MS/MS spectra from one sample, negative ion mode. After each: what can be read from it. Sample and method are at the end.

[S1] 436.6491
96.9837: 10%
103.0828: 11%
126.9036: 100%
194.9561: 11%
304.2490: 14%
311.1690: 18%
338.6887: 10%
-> Likely inorganic or metal-containing ion. RT = 74 s Energy setting: 30.

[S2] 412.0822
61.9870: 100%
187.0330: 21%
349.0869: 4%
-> Candidate ion formulas, none certain: C16H18N3O8S-, score 0.57. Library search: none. RT = 173 s Energy setting: 30.

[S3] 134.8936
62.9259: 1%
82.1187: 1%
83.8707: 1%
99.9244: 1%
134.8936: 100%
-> Likely inorganic or metal-containing ion. RT = 207 s Energy setting: 30.

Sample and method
Organism or sample type: Arabidopsis thaliana
Mass spectrometer: Thermo Q Exactive HF hybrid Orbitrap
Sample: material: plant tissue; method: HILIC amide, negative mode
Study: Arabidopsis Nit1 knockout metabolomics
Accession: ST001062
